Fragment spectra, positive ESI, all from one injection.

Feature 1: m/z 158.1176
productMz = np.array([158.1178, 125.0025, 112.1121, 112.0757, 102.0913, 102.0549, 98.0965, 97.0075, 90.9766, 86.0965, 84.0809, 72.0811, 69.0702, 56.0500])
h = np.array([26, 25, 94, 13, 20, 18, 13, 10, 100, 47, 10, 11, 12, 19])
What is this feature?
C8H16NO2+; most likely C8H15NO2 as [M+H]+. No structure assigned. Estimated probability 0.87. Eluted at 448 s.
Assigned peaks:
158.1178 C8H16NO2+ precursor
112.1121 C7H14N+ (loss of CH2O2)
112.0757 C6H10NO+ (loss of C2H6O)
102.0913 C5H12NO+ (loss of C3H4O)
102.0549 C4H8NO2+ (loss of C4H8)
98.0965 C6H12N+ (loss of C2H4O2)
86.0965 C5H12N+ (loss of C3H4O2)
84.0809 C5H10N+ (loss of C3H6O2)
72.0811 C4H10N+ (loss of C4H6O2)
69.0702 C5H9+ (loss of C3H7NO2)
56.0500 C3H6N+

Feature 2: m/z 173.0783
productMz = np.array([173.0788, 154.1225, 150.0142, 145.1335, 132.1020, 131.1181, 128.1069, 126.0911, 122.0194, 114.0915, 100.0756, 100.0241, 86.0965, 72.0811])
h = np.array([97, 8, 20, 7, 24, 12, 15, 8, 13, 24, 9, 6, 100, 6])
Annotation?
Fragments with one fitting formula: 100.0756 C5H10NO+. Eluted at 448 s.

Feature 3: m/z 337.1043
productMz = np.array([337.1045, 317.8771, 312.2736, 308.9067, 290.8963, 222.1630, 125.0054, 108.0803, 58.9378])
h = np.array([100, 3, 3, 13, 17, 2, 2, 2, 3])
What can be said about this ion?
Ion formula C18H18NaO5+; adduct and structure open. This ion alone may not settle the call. Eluted at 448 s.

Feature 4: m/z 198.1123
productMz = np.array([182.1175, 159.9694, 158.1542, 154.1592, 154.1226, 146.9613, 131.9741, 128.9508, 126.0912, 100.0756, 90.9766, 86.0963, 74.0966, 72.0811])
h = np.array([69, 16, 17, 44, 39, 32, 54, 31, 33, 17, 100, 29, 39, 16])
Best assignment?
Tentative composition C10H16NO3+. This ion alone may not settle the call. Some main peaks are unassigned, so the spectrum may be mixed. Eluted at 449 s.

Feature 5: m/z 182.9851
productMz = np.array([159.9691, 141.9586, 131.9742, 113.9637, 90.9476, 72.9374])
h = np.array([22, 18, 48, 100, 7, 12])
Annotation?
Likely inorganic or metal-containing ion. Estimated probability 0.80. Eluted at 450 s.

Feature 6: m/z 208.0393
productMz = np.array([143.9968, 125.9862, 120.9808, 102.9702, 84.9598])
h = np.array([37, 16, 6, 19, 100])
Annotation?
Probably not a sample metabolite as such: calcium adduct ion, CaC7H10N3O2+. Estimated probability 0.80. Eluted at 451 s.

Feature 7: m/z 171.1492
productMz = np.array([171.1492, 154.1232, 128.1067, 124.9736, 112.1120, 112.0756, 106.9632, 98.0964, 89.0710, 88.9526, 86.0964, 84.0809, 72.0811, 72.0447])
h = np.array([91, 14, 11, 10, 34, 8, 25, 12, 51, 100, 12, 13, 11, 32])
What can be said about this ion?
C9H19N2O+; most likely C9H18N2O as [M+H]+. No structure assigned. Estimated probability 0.79. Eluted at 453 s.
Assigned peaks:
171.1492 C9H19N2O+ precursor
154.1232 C9H16NO+ (loss of NH3)
128.1067 C7H14NO+ (loss of C2H5N)
112.1120 C7H14N+ (loss of C2H5NO)
112.0756 C6H10NO+ (loss of C3H9N)
98.0964 C6H12N+ (loss of C3H7NO)
89.0710 C3H9N2O+ (loss of C6H10)
86.0964 C5H12N+ (loss of C4H7NO)
84.0809 C5H10N+ (loss of C4H9NO)
72.0811 C4H10N+ (loss of C5H9NO)
72.0447 C3H6NO+ (loss of C6H13N)

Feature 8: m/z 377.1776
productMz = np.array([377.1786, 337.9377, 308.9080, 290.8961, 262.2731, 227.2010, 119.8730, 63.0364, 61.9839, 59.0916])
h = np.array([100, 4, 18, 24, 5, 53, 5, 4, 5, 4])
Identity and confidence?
Tentative composition C15H30NaO9+. This ion alone may not settle the call. Estimated probability 0.83. Eluted at 457 s.

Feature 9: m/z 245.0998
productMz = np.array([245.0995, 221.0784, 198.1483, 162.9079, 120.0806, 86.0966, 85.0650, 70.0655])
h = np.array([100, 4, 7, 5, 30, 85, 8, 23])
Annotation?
Fragments with one fitting formula: 120.0806 C8H10N+, 86.0966 C5H12N+, 85.0650 C5H9O+, 70.0655 C4H8N+. Possible markers: 120.0806 (phenylalanine immonium), 86.0966 (leucine or isoleucine immonium), 70.0655 (proline immonium). Eluted at 458 s.

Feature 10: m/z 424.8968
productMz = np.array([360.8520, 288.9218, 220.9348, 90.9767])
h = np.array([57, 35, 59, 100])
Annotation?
Likely inorganic or metal-containing ion. Estimated probability 0.80. Eluted at 458 s.

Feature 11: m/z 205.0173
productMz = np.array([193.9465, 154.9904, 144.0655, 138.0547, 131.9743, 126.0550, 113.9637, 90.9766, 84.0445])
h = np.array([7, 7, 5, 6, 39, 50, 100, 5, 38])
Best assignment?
Likely inorganic or metal-containing ion. A better scan would help confirm this. Estimated probability 0.78. Eluted at 458 s.

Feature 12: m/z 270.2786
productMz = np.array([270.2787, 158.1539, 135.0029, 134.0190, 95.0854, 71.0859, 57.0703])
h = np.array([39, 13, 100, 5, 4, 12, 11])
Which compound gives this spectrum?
C17H36NO+; most likely C17H35NO as [M+H]+. No structure assigned. Some main peaks are unassigned, so the spectrum may be mixed. Eluted at 461 s.

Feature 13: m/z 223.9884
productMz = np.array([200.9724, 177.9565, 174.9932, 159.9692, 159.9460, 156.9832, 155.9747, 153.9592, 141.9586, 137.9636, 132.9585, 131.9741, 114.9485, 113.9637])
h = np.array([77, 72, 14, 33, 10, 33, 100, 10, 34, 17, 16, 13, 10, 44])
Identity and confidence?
Likely inorganic or metal-containing ion. Estimated probability 0.80. Eluted at 461 s.

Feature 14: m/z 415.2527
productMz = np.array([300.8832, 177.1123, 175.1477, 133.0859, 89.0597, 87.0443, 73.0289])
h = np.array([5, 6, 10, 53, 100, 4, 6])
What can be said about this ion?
[M+H]+ of C18H38O10; best candidate, uncertain: Nonaethylene glycol, OCCOCCOCCOCCOCCOCCOCCOCCOCCO. Class: Organooxygen compounds. Estimated probability 0.53. Eluted at 461 s.
Ranked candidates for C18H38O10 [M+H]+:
Nonaethylene glycol, OCCOCCOCCOCCOCCOCCOCCOCCOCCO 53%
none of these 47%
Assigned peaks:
177.1123 C8H17O4+
175.1477 C13H19+
133.0859 C6H13O3+
89.0597 C4H9O2+
87.0443 C4H7O2+
73.0289 C3H5O2+

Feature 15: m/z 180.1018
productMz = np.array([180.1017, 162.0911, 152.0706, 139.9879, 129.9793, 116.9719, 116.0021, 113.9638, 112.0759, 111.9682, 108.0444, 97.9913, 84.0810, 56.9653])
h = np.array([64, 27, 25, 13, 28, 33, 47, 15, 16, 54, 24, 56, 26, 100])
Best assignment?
C10H14NO2+; most likely C10H13NO2 as [M+H]+. No structure assigned. Some main peaks are unassigned, so the spectrum may be mixed. Eluted at 462 s.

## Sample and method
MS platform: Q Exactive
Study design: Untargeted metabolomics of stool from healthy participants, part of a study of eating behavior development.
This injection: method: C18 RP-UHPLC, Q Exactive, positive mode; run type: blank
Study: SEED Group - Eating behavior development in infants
